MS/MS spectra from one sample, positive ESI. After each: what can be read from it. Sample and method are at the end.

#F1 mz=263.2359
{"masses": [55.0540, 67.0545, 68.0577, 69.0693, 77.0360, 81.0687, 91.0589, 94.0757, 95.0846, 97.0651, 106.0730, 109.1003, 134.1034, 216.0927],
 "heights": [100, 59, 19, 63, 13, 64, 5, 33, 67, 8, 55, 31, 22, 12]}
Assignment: Likely formula C18H30O ([M+H]+, ion C18H31O+). Eluted at 13.0 min.
Fragment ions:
- 55.0540 = C4H7+
- 67.0545 = C5H7+
- 69.0693 = C5H9+
- 95.0846 = C7H11+
- 97.0651 = C6H9O+
- 109.1003 = C8H13+

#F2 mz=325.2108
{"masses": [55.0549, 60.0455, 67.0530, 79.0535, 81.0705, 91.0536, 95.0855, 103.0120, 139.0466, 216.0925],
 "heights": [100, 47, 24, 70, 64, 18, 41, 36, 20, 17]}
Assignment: Tentative composition C17H29N2O4+. Eluted at 13.0 min.
Fragment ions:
- 55.0549 = C4H7+
- 79.0535 = C6H7+
- 81.0705 = C6H9+
- 91.0536 = C7H7+
- 95.0855 = C7H11+
Structure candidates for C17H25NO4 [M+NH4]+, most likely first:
- 9-Methylstreptimidone, CC=CC(C)=CC(C)C(=O)CC(O)CC1CC(=O)NC(=O)C1 (0.13)
- not listed (0.87)

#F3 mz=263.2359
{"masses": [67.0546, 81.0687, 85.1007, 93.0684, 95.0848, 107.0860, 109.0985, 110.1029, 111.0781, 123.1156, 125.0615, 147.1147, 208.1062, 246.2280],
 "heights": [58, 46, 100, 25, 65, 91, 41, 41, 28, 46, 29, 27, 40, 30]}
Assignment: Ion formula C18H31O+; adduct and structure open. Eluted at 12.9 min.

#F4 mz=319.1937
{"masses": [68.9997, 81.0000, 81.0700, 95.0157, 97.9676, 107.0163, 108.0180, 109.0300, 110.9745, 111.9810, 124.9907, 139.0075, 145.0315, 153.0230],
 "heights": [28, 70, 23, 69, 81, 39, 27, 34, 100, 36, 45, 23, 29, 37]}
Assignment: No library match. Formula candidates: C16H31O4S+, score 0.12. By mass alone: 81.0700 C6H9+. Eluted at 12.9 min.

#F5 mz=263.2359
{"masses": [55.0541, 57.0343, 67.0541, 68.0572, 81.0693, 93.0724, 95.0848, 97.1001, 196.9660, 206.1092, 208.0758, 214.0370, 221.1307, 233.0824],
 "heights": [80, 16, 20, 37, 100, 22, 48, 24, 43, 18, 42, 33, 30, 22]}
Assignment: Likely formula C18H30O ([M+H]+, ion C18H31O+). Eluted at 13.1 min.
Fragment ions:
- 55.0541 = C4H7+
- 57.0343 = C3H5O+
- 67.0541 = C5H7+
- 81.0693 = C6H9+
- 95.0848 = C7H11+
- 97.1001 = C7H13+

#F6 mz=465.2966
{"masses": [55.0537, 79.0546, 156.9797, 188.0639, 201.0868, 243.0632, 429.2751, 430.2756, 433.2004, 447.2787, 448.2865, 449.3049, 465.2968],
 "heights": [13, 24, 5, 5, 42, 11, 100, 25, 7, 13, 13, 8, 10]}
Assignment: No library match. No formula scored well. Precursor loses 2 H2O to 429.2751. By mass alone: 79.0546 C6H7+, 55.0537 C4H7+. Eluted at 13.0 min.

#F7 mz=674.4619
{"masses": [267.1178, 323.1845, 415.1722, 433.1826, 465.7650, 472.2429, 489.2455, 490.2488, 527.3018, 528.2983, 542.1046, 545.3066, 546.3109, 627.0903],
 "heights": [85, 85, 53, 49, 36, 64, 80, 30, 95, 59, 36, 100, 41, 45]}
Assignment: Ion formula C39H64NO8+; adduct and structure open. This scan alone may not settle the call. Eluted at 13.1 min.

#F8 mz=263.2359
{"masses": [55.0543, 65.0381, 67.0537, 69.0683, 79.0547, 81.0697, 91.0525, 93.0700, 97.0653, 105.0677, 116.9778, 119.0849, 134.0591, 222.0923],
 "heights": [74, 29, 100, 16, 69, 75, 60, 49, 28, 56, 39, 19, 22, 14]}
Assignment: Likely formula C18H30O ([M+H]+, ion C18H31O+). Likely class: Fatty Acyls. Eluted at 12.9 min.
Fragment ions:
- 55.0543 = C4H7+
- 65.0381 = C5H5+
- 67.0537 = C5H7+
- 79.0547 = C6H7+
- 81.0697 = C6H9+
- 93.0700 = C7H9+
- 97.0653 = C6H9O+
- 119.0849 = C9H11+

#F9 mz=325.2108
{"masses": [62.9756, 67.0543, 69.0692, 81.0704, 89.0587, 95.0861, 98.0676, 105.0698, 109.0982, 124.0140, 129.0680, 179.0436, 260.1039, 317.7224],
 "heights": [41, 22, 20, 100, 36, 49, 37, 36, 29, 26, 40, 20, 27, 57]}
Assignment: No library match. No formula scored well. By mass alone: 105.0698 C8H9+, 95.0861 C7H11+, 89.0587 C4H9O2+, 81.0704 C6H9+, 69.0692 C5H9+, 67.0543 C5H7+. Often a marker: 89.0587 (polyethylene glycol unit); isomers are possible. Eluted at 12.9 min.

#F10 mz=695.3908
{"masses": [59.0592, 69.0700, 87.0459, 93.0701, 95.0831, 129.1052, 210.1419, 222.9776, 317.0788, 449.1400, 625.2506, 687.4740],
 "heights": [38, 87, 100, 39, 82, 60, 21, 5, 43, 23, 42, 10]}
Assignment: Ion formula C39H60KO8+; adduct and structure open. This ion alone may not settle the call. Some main peaks are unassigned, so the spectrum may be mixed. Eluted at 13.1 min.

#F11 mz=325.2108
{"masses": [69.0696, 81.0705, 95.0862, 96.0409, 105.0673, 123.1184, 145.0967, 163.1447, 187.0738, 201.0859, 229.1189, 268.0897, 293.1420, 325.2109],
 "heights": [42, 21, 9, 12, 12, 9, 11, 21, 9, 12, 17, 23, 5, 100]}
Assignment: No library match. No formula scored well. By mass alone: 145.0967 C6H13N2O2+, 95.0862 C7H11+, 81.0705 C6H9+, 69.0696 C5H9+. Eluted at 13.0 min.

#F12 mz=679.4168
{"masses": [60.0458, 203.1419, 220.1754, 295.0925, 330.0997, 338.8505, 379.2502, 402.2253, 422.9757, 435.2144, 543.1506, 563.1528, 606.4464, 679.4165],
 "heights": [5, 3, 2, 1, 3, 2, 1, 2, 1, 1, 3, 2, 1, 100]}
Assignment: Ion formula C39H60NaO8+; adduct and structure open. This ion alone may not settle the call. Eluted at 13.1 min.

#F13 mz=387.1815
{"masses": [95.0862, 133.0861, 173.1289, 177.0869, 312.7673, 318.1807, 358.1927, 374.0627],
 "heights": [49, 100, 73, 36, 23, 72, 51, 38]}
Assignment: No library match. No formula scored well. By mass alone: 133.0861 C6H13O3+, 95.0862 C7H11+. Often a marker: 133.0861 (polyethylene glycol unit); isomers are possible. Eluted at 13.0 min.

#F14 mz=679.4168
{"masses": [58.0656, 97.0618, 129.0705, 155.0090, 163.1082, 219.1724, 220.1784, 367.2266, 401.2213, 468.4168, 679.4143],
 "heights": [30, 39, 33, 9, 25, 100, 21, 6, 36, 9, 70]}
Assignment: [M+Na]+ of C39H60O8; best candidate, uncertain: CC(C)(C)c1cc(CCC(=O)OCC(CO)(CO)COC(=O)CCc2cc(C(C)(C)C)c(O)c(C(C)(C)C)c2)cc(C(C)(C)C)c1O. Likely class: Benzene and substituted derivatives. This ion alone may not settle the call. Eluted at 13.1 min.
Fragment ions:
- 97.0618 = C4H10NaO+
- 129.0705 = C10H9+
- 163.1082 = C9H16NaO+
- 219.1724 = C13H24NaO+
- 367.2266 = C24H31O3+
- 679.4143 = C39H60NaO8+ precursor

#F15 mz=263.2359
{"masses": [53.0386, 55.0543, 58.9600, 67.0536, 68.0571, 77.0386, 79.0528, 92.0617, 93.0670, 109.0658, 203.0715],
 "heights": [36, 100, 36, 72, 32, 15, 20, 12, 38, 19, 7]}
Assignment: Likely formula C18H30O ([M+H]+, ion C18H31O+). Eluted at 12.9 min.
Fragment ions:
- 53.0386 = C4H5+
- 55.0543 = C4H7+
- 67.0536 = C5H7+
- 77.0386 = C6H5+
- 92.0617 = C7H8+•

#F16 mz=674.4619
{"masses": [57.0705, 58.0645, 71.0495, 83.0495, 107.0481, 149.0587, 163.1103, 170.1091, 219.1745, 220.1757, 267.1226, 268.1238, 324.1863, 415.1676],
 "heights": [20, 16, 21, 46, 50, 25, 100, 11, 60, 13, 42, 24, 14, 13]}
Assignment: Ion formula C39H64NO8+; adduct and structure open. Likely class: Benzene and substituted derivatives. Eluted at 13.1 min.
Fragment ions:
- 57.0705 = C4H9+
- 71.0495 = C4H7O+
- 83.0495 = C5H7O+
- 107.0481 = C7H7O+
- 149.0587 = C9H9O2+
- 170.1091 = C13H14+•
- 219.1745 = C15H23O+
- 267.1226 = C14H19O5+
- 268.1238 = C21H16+•
- 324.1863 = C25H24+•

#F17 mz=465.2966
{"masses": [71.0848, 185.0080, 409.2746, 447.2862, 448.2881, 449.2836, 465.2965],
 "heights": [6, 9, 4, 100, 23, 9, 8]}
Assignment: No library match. Formula candidates: C23H46O7P+, score 0.75; C25H41N2O6+, score 0.22. If right, neutral C23H45O7P, [M+H]+. If C23H46O7P+: fragment formulas: 447.2862 C23H44O6P+, 71.0848 C5H11+. Precursor loses H2O to 447.2862. Eluted at 13.0 min.

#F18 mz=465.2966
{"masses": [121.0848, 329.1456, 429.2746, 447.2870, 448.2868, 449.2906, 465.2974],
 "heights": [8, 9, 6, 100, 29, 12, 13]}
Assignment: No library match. Formula candidates: C23H46O7P+, score 0.43; C30H41O4+, score 0.30; C25H41N2O6+, score 0.13. Precursor loses H2O to 447.2870. By mass alone: 121.0848 C5H13O3+. Eluted at 13.0 min.

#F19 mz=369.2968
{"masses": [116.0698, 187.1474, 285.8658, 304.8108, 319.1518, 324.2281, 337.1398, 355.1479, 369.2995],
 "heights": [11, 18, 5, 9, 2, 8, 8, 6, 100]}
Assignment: Tentative composition C20H42NaO4+. This ion alone may not settle the call. Eluted at 13.0 min.

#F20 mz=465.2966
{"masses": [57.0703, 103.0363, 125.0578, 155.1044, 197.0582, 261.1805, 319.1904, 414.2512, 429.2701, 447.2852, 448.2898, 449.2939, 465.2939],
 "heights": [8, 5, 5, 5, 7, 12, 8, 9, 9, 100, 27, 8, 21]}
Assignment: Tentative composition C28H42NaO4+. Eluted at 13.0 min.
Fragment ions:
- 57.0703 = C4H9+
- 125.0578 = C5H10NaO2+
- 155.1044 = C7H16NaO2+
- 261.1805 = C15H26NaO2+
- 319.1904 = C19H27O4+
- 447.2852 = C28H40NaO3+ (H2O lost)
- 465.2939 = C28H42NaO4+ precursor

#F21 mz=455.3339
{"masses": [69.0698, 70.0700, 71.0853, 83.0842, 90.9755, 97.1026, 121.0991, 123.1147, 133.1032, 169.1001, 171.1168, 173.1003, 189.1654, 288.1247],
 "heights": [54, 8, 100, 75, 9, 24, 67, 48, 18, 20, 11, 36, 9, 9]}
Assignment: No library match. No formula scored well. By mass alone: 171.1168 C13H15+, 71.0853 C5H11+, 69.0698 C5H9+. Eluted at 13.0 min.

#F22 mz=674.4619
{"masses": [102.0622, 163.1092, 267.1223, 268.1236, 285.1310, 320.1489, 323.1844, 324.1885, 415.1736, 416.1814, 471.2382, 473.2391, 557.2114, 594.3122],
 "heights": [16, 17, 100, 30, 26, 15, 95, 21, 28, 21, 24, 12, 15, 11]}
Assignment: [M+NH4]+ of C39H60O8; best candidate, uncertain: CC(C)(C)c1cc(CCC(=O)OCC(CO)(CO)COC(=O)CCc2cc(C(C)(C)C)c(O)c(C(C)(C)C)c2)cc(C(C)(C)C)c1O. Likely class: Benzene and substituted derivatives. This scan alone may not settle the call. Eluted at 13.1 min.
Fragment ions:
- 267.1223 = C14H19O5+
- 285.1310 = C14H21O6+
- 320.1489 = C17H22NO5+
- 323.1844 = C18H27O5+
- 416.1814 = C23H28O7+•
- 473.2391 = C26H35NO7+•
Structure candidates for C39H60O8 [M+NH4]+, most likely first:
- CC(C)(C)c1cc(CCC(=O)OCC(CO)(CO)COC(=O)CCc2cc(C(C)(C)C)c(O)c(C(C)(C)C)c2)cc(C(C)(C)C)c1O (0.56)
- CC(C)(C)c1cc(CCC(=O)OCC(C)(COC(=O)CCc2cc(C(C)(C)C)c(O)c(C(C)(C)C)c2)C(O)O)cc(C(C)(C)C)c1O (0.03)
- not listed (0.41)

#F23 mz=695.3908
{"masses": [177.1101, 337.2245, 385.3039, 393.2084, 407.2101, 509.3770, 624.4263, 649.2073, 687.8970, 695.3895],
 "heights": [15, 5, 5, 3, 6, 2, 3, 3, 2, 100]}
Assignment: Ion formula C39H60KO8+; adduct and structure open. This ion alone may not settle the call. Eluted at 13.1 min.

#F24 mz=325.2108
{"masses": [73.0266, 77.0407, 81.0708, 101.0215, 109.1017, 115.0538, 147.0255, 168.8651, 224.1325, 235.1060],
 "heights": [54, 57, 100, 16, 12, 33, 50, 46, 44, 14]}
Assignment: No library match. No formula scored well. By mass alone: 115.0538 C9H7+, 109.1017 C8H13+. Eluted at 13.0 min.

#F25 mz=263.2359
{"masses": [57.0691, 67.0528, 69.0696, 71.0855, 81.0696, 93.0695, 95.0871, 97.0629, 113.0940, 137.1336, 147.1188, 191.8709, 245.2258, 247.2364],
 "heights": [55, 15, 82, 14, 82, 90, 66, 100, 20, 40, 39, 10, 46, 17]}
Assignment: Ion formula C18H31O+; adduct and structure open. Eluted at 13.1 min.
Fragment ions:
- 57.0691 = C4H9+
- 69.0696 = C5H9+
- 71.0855 = C5H11+
- 81.0696 = C6H9+
- 93.0695 = C7H9+
- 245.2258 = C18H29+ (H2O lost)

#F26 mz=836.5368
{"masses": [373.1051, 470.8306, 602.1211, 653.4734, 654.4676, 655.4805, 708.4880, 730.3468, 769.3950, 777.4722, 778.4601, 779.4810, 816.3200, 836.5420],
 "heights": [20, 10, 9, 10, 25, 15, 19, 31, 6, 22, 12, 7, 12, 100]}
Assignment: Tentative composition C44H80NNaO10P+. This ion alone may not settle the call. Eluted at 13.1 min.
Fragment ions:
- 778.4601 = C40H70NNaO10P+ (C4H10 lost)
- 779.4810 = C41H73NaO10P+ (C3H7N lost)
- 836.5420 = C44H80NNaO10P+ precursor

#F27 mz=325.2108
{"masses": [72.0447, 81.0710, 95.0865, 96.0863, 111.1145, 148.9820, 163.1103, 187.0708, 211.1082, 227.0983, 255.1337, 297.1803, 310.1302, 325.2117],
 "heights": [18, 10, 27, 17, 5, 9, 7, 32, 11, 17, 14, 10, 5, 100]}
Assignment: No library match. No formula scored well. Precursor loses C2H4 to 297.1803. By mass alone: 72.0447 C3H6NO+. Eluted at 13.0 min.

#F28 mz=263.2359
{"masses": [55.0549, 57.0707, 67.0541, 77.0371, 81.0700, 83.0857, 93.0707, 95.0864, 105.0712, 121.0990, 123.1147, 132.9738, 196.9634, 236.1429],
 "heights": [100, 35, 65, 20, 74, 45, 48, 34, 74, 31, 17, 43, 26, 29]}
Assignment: Ion formula C18H31O+; adduct and structure open. Eluted at 12.9 min.

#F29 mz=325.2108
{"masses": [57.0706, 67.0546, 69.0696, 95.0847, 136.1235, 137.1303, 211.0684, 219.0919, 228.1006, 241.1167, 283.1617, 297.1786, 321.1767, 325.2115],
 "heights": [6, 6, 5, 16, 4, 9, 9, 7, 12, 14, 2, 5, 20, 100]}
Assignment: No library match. No formula scored well. Precursor loses C2H4 to 297.1786. By mass alone: 95.0847 C7H11+, 69.0696 C5H9+, 67.0546 C5H7+, 57.0706 C4H9+. Eluted at 13.0 min.

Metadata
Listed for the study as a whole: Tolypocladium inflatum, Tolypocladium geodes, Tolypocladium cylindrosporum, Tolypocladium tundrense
Acquired on: 6545 Q-TOF LC/MS
Preparation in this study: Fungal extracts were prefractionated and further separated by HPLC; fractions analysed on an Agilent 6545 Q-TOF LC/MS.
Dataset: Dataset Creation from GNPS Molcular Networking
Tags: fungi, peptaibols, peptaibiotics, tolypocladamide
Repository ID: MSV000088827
